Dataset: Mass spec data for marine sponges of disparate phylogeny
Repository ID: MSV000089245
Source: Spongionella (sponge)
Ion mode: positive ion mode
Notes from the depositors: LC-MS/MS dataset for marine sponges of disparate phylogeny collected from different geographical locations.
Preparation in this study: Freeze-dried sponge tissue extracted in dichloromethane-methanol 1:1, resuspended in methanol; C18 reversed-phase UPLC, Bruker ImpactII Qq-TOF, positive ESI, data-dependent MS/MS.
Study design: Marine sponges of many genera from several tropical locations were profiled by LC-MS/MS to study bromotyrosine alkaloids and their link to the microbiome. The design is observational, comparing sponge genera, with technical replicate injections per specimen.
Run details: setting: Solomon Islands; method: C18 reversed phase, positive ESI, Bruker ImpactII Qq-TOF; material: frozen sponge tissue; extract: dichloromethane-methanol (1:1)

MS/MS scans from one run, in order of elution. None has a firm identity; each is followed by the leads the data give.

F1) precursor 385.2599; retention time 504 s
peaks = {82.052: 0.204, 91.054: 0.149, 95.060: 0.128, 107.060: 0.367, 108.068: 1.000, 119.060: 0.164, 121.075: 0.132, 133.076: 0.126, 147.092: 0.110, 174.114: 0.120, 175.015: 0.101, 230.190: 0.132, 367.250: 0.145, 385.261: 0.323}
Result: Neutral losses: H2O to 367.250. Low-mass fragments fit 95.060 C5H7N2+, 91.054 C7H7+. Formula candidates: C22H33N4O2+ (score 0.32, explains 92%). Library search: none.

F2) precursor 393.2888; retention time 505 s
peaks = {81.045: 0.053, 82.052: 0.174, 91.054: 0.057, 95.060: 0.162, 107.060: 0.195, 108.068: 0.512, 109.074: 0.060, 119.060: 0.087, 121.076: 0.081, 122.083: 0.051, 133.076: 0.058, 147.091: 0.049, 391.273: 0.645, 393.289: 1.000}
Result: Best ion formula, uncertain: C21H37N4O3+. This scan alone may not settle the call. Confidence 0.74.
Chance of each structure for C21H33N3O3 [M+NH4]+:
CC(C)(C)C(=O)Nc1cc(NC(=O)C(C)(C)C)cc(NC(=O)C(C)(C)C)c1, p=41%
N-[3,5-bis(2-methylbutanoylamino)phenyl]-2-methylbutanamide, CCC(C)C(=O)Nc1cc(NC(=O)C(C)CC)cc(NC(=O)C(C)CC)c1, p=3%
none of these, p=56%
Peak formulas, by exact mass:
81.045 C4H5N2+
91.054 C7H7+
95.060 C5H7N2+
107.060 C6H7N2+
119.060 C7H7N2+
393.289 C21H37N4O3+ precursor

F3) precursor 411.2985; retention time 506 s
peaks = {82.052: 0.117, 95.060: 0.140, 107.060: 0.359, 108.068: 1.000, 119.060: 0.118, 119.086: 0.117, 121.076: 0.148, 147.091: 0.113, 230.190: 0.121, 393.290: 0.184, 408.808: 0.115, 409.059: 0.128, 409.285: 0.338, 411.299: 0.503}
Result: Neutral losses: H2O to 393.290. Low-mass fragments fit 119.086 C9H11+, 107.060 C6H7N2+, 95.060 C5H7N2+. Formula candidates: C26H39N2O2+ (score 0.42, explains 87%). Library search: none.
